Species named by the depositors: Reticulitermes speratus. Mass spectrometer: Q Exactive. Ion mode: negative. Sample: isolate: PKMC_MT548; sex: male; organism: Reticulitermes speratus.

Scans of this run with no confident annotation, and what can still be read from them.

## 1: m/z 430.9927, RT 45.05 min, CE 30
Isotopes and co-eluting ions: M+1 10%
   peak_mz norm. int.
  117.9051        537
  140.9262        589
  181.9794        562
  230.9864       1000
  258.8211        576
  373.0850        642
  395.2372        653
Reads as inorganic or metal-containing ion.

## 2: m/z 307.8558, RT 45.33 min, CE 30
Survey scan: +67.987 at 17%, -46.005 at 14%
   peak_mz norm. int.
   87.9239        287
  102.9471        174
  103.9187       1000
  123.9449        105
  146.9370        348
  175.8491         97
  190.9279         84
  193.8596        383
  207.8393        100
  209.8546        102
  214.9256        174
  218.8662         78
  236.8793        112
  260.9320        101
Reads as inorganic or metal-containing ion.

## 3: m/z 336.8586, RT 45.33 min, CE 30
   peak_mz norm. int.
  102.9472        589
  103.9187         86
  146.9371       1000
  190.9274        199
Reads as inorganic or metal-containing ion. The spectrum may be mixed.

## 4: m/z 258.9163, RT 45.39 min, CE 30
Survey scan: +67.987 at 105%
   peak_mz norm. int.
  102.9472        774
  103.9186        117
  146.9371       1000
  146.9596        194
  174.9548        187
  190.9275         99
Reads as inorganic or metal-containing ion.

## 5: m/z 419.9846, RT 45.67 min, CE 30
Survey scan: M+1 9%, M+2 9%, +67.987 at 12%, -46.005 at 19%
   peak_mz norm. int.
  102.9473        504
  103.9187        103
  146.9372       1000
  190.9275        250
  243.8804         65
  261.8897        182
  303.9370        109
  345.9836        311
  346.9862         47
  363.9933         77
Reads as inorganic or metal-containing ion.

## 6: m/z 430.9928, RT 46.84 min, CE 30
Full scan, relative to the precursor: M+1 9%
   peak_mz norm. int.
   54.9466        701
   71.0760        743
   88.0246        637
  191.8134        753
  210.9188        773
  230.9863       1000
Reads as inorganic or metal-containing ion.

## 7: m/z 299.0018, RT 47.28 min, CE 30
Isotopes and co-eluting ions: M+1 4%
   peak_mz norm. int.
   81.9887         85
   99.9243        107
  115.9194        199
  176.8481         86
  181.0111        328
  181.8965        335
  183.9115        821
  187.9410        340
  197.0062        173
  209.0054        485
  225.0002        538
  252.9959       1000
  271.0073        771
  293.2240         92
Losses from the precursor: CO to 271.0073, CH2O2 to 252.9959.

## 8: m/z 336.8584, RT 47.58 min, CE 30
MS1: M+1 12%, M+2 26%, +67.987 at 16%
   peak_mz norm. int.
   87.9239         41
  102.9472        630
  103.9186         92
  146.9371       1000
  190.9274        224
Reads as inorganic or metal-containing ion.

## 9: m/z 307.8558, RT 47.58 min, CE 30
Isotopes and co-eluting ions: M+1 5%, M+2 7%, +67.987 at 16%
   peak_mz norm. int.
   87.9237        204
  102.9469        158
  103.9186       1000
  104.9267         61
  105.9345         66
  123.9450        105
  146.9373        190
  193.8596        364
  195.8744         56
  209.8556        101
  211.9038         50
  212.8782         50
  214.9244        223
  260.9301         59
Reads as inorganic or metal-containing ion.

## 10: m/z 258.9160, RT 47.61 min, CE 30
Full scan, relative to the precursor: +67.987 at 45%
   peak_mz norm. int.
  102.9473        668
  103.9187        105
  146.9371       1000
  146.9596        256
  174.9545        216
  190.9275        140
Reads as inorganic or metal-containing ion.

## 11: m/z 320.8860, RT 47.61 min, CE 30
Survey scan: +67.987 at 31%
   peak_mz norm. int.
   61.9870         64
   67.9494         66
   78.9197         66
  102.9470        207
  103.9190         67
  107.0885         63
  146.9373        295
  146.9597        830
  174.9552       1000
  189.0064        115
Reads as inorganic or metal-containing ion.

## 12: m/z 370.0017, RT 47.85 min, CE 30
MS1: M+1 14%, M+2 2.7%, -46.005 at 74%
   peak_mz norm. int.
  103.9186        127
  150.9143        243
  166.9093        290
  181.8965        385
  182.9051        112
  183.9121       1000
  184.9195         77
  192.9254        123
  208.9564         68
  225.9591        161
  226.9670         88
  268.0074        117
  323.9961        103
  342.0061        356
Reads as inorganic or metal-containing ion.

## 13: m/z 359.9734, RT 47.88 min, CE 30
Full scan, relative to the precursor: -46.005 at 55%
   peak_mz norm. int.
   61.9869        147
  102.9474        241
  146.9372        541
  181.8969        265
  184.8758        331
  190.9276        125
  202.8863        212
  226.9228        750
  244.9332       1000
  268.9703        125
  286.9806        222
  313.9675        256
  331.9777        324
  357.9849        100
Reads as inorganic or metal-containing ion.

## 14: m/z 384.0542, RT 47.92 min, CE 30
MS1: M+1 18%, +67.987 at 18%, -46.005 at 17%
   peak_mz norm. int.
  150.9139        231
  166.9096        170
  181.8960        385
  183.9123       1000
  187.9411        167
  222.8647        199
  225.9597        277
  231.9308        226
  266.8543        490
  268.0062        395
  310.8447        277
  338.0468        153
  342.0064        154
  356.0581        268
Reads as inorganic or metal-containing ion.

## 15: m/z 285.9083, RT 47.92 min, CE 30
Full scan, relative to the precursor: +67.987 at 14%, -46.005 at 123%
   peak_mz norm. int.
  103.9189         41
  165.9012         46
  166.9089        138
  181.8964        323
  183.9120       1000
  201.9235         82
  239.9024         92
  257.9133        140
Reads as inorganic or metal-containing ion.

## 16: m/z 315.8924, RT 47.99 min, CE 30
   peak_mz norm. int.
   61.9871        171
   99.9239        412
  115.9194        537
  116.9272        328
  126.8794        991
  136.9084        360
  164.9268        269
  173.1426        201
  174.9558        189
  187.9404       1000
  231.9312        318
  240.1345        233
Reads as inorganic or metal-containing ion. The spectrum may be mixed.

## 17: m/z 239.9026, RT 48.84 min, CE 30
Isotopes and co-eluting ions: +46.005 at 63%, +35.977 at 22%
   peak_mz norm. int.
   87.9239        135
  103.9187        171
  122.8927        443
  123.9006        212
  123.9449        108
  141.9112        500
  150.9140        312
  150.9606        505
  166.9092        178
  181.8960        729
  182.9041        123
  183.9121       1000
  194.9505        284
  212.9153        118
Reads as inorganic or metal-containing ion.

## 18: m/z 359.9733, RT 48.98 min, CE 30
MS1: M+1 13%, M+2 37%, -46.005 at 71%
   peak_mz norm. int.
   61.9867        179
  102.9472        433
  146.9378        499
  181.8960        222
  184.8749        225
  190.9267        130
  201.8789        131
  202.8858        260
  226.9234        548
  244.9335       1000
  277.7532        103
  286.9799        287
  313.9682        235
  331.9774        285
Reads as inorganic or metal-containing ion.

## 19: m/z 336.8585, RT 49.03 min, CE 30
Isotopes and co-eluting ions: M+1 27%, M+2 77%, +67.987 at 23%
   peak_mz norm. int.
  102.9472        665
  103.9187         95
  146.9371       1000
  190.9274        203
Reads as inorganic or metal-containing ion.

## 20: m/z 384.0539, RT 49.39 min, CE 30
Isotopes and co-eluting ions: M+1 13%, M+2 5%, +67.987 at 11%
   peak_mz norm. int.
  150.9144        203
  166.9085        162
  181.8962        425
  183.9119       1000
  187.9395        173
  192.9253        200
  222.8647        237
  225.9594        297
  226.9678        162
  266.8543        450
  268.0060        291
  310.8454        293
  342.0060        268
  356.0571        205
Reads as inorganic or metal-containing ion.

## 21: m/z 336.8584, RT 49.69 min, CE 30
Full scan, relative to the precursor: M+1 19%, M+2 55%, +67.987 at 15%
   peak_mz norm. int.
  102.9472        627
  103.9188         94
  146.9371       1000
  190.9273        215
Reads as inorganic or metal-containing ion.

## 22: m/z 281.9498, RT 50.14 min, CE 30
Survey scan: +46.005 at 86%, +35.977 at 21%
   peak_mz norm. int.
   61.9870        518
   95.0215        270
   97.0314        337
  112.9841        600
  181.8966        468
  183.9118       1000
Reads as inorganic or metal-containing ion.

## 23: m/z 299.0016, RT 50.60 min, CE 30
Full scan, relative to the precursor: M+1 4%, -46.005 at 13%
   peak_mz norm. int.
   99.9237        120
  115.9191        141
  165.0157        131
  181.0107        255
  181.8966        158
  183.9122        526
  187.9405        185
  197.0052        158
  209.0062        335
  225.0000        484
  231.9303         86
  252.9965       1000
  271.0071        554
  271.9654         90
Losses from the precursor: CO to 271.0071, CH2O2 to 252.9965.

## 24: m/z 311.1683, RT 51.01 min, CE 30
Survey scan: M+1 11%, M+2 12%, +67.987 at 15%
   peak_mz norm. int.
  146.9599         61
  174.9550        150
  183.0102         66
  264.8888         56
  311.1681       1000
Best ion formula, uncertain: C17H27O3S-.

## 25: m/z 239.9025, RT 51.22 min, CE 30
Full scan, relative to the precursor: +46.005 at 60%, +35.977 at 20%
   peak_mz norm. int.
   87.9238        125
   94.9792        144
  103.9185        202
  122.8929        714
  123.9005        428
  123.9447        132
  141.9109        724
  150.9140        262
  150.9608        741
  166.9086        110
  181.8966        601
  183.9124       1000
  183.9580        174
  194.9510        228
Reads as inorganic or metal-containing ion.

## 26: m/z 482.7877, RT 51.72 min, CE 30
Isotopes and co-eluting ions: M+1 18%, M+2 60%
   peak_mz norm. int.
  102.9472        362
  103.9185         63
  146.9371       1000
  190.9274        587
Reads as inorganic or metal-containing ion.

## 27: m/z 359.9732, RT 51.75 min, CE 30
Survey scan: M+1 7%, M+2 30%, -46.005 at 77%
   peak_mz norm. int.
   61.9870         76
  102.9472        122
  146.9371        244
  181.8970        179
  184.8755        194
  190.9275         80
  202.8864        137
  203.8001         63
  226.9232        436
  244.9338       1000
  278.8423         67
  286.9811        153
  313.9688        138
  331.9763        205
Reads as inorganic or metal-containing ion.

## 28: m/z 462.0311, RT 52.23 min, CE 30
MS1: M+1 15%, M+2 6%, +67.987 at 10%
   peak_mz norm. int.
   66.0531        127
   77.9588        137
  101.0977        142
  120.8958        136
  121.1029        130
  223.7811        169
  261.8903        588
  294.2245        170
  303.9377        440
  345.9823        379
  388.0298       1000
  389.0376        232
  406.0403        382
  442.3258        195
Not annotated.

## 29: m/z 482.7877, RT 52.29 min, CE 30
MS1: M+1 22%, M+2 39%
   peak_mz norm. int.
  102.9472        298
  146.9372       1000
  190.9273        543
Reads as inorganic or metal-containing ion.
